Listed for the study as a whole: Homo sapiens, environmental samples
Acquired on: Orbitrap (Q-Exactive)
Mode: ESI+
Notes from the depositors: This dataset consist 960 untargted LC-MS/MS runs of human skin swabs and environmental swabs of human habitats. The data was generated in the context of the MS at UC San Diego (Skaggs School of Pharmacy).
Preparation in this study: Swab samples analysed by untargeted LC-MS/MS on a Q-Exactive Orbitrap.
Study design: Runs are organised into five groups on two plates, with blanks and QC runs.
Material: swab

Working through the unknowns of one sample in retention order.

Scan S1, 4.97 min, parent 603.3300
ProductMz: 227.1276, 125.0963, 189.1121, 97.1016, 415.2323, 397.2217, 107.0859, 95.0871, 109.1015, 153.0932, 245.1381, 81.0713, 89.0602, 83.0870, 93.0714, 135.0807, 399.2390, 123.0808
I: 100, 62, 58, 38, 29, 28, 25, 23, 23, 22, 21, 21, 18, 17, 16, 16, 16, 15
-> Small ions: 135.0807 C9H11O+, 109.1015 C8H13+, 107.0859 C8H11+, 97.1016 C7H13+, 89.0602 C4H9O2+. Possible markers: 89.0602 (polyethylene glycol unit).

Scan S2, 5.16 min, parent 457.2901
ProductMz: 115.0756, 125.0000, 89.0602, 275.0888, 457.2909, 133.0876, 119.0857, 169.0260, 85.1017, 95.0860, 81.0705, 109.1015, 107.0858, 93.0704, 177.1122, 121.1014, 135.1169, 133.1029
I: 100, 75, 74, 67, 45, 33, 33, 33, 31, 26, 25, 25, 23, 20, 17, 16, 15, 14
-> Small ions: 135.1169 C10H15+, 121.1014 C9H13+, 119.0857 C9H11+, 115.0756 C6H11O2+, 109.1015 C8H13+, 107.0858 C8H11+, 95.0860 C7H11+, 93.0704 C7H9+, 89.0602 C4H9O2+, 85.1017 C6H13+, 81.0705 C6H9+. Possible markers: 89.0602 (polyethylene glycol unit).

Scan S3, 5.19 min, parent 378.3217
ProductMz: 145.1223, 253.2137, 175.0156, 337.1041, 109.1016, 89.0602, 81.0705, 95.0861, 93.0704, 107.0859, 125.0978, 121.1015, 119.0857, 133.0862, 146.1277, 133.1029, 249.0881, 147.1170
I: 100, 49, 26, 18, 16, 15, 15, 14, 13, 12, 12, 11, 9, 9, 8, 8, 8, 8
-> Tentative composition C20H44NO5+. Confidence 0.56.
Annotated peaks: 81.0705 C6H9+; 93.0704 C7H9+; 95.0861 C7H11+; 107.0859 C8H11+; 109.1016 C8H13+; 119.0857 C9H11+; 121.1015 C9H13+; 145.1223 C8H17O2+; 147.1170 C11H15+

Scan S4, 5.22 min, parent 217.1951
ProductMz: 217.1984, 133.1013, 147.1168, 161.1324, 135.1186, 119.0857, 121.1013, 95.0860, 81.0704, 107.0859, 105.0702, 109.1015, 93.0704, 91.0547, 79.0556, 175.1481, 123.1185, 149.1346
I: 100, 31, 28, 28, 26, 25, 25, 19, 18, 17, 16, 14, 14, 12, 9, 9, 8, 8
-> Ranked ion formulas (unconfirmed): C16H25+ (76% of fragment height). Under C16H25+: fragments: 175.1481 C13H19+, 161.1324 C12H17+, 147.1168 C11H15+, 133.1013 C10H13+, 121.1013 C9H13+, 119.0857 C9H11+, 109.1015 C8H13+, 107.0859 C8H11+, 105.0702 C8H9+, 95.0860 C7H11+, 93.0704 C7H9+, 91.0547 C7H7+, 81.0704 C6H9+. Neutral losses: C3H6 to 175.1481, C4H8 to 161.1324.

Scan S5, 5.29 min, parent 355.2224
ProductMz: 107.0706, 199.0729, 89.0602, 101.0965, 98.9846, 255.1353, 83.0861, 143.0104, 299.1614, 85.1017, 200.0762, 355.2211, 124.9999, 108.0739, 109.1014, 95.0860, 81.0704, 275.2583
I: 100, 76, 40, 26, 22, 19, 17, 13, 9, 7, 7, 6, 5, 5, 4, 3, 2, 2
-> Small ions: 107.0706 C4H11O3+, 101.0965 C6H13O+, 89.0602 C4H9O2+, 85.1017 C6H13+, 83.0861 C6H11+. Possible markers: 89.0602 (polyethylene glycol unit).

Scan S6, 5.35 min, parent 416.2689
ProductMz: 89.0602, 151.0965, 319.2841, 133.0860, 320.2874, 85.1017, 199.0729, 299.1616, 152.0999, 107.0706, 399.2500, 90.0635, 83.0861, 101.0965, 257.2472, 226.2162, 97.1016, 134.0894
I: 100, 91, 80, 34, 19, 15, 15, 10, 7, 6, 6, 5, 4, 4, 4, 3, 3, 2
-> Likely 2-[2-(2-dodecoxyethoxy)ethoxy]ethyl hydrogen sulfate, CCCCCCCCCCCCOCCOCCOCCOS(=O)(=O)O or a close isomer (C18H38O7S, [M+NH4]+). Class: Organic sulfuric acids and derivatives. Confidence 0.70.
Annotated peaks: 83.0861 C6H11+; 85.1017 C6H13+; 89.0602 C4H9O2+; 101.0965 C6H13O+; 107.0706 C4H11O3+; 133.0860 C6H13O3+; 151.0965 C6H15O4+; 257.2472 C16H33O2+; 319.2841 C18H39O4+ loss of H3NO3S
Possible structures for C18H38O7S [M+NH4]+ (probability): 2-[2-(2-dodecoxyethoxy)ethoxy]ethyl hydrogen sulfate, CCCCCCCCCCCCOCCOCCOCCOS(=O)(=O)O: 0.70; none of these: 0.30

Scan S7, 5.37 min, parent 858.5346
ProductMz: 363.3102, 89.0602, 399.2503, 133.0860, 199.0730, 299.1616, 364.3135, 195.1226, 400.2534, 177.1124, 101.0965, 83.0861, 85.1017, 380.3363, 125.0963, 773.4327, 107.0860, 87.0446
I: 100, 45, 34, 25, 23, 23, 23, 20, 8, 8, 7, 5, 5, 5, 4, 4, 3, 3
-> Small ions: 101.0965 C6H13O+, 89.0602 C4H9O2+, 85.1017 C6H13+, 83.0861 C6H11+. Possible markers: 89.0602 (polyethylene glycol unit).

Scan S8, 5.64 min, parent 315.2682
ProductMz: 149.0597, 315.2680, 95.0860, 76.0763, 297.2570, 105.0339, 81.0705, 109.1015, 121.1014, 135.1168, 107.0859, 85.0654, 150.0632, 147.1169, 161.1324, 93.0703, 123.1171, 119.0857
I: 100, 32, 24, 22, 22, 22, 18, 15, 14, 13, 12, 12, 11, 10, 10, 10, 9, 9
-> Composition C22H35O+; not identified further. Class: Steroids and steroid derivatives. Confidence 1.00.
Annotated peaks: 81.0705 C6H9+; 85.0654 C5H9O+; 93.0703 C7H9+; 95.0860 C7H11+; 105.0339 C7H5O+; 107.0859 C8H11+; 109.1015 C8H13+; 119.0857 C9H11+; 121.1014 C9H13+; 123.1171 C9H15+; 135.1168 C10H15+; 147.1169 C11H15+; 161.1324 C12H17+; 297.2570 C22H33+ loss of H2O; 315.2680 C22H35O+ precursor
Possible structures for C22H34O [M+H]+ (probability): CC(=O)C1CCC2C3CC=C4CC(C)CCC4(C)C3CCC12C: 0.16; none of these: 0.84

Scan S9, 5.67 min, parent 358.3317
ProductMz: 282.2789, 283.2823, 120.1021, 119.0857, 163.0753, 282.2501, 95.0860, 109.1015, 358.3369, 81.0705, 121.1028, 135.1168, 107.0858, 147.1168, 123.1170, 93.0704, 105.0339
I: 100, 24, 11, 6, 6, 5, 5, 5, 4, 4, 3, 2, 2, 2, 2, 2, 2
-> Ion C21H44NO3+, likely [M+H]+ of C21H43NO3; structure open. Class: Fatty Acyls. Confidence 0.89.
Annotated peaks: 95.0860 C7H11+; 109.1015 C8H13+; 119.0857 C9H11+; 120.1021 C5H14NO2+; 282.2789 C18H36NO+ loss of C3H8O2
Possible structures for C21H43NO3 [M+H]+ (probability): CCCCCCCCCCCCCCCC(=O)NCCOCCOC (in silico): 0.14; none of these: 0.86

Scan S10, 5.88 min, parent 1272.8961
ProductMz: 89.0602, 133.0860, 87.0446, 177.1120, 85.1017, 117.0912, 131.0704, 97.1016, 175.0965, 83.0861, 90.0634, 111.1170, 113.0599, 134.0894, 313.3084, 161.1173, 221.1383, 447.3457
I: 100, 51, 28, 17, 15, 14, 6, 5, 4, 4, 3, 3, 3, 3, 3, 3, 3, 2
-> Tentatively CCCCCCCCCCCCCCCCOCCOCCOCCOCCOCCOCCOCCOCCOCCOCCOCCOCCOCCOCCOCCOCCOCCOCCOCCOCCOCCOCCOCCO or a related isomer (C62H126O24, [M+NH4]+). Confidence 0.51.
Annotated peaks: 85.1017 C6H13+; 87.0446 C4H7O2+; 89.0602 C4H9O2+; 97.1016 C7H13+; 117.0912 C6H13O2+; 131.0704 C6H11O3+; 133.0860 C6H13O3+; 177.1120 C8H17O4+
Possible structures for C62H126O24 [M+NH4]+ (probability): CCCCCCCCCCCCCCCCOCCOCCOCCOCCOCCOCCOCCOCCOCCOCCOCCOCCOCCOCCOCCOCCOCCOCCOCCOCCOCCOCCOCCO: 0.34; none of these: 0.66

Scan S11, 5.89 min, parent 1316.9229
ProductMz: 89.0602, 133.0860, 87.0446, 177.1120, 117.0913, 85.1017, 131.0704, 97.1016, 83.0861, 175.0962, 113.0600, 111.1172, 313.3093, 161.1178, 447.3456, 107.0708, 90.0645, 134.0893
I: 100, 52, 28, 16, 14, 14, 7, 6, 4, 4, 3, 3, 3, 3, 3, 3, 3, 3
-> Tentatively CCCCCCCCCCCCCCCCOCCOCCOCCOCCOCCOCCOCCOCCOCCOCCOCCOCCOCCOCCOCCOCCOCCOCCOCCOCCOCCOCCOCCOCCO or a related isomer (C64H130O25, [M+NH4]+). Confidence 0.53.
Annotated peaks: 85.1017 C6H13+; 87.0446 C4H7O2+; 89.0602 C4H9O2+; 97.1016 C7H13+; 117.0913 C6H13O2+; 131.0704 C6H11O3+; 133.0860 C6H13O3+; 177.1120 C8H17O4+
Possible structures for C64H130O25 [M+NH4]+ (probability): CCCCCCCCCCCCCCCCOCCOCCOCCOCCOCCOCCOCCOCCOCCOCCOCCOCCOCCOCCOCCOCCOCCOCCOCCOCCOCCOCCOCCOCCO: 0.53; none of these: 0.47

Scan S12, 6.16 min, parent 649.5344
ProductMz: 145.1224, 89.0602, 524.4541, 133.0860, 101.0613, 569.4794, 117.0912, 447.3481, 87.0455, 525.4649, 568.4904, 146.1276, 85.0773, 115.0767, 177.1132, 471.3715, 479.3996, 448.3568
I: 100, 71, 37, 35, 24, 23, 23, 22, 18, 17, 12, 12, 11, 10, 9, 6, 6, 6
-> Small ions: 117.0912 C6H13O2+, 89.0602 C4H9O2+. Possible markers: 89.0602 (polyethylene glycol unit).

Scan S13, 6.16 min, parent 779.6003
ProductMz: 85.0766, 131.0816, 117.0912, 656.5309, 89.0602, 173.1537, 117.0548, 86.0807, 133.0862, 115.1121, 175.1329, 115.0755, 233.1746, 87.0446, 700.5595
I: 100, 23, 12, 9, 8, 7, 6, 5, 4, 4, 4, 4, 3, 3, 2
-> Small ions: 131.0816 C5H11N2O2+, 117.0912 C6H13O2+, 117.0548 C5H9O3+, 89.0602 C4H9O2+, 85.0766 C4H9N2+.

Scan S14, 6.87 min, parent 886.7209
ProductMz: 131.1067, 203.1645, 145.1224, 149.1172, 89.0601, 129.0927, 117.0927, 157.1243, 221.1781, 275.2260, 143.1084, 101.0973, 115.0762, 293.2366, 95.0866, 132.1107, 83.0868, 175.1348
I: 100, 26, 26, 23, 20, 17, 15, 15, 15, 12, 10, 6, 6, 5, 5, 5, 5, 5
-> Ion C47H100NO13+, likely [M+NH4]+ of C47H96O13; structure open. Class: Organooxygen compounds. A better scan would help confirm this. Confidence 0.75.
Annotated peaks: 95.0866 C7H11+; 115.0762 C6H11O2+; 131.1067 C7H15O2+; 145.1224 C8H17O2+; 149.1172 C7H17O3+; 203.1645 C11H23O3+; 221.1781 C14H23NO+•; 275.2260 C18H29NO+•
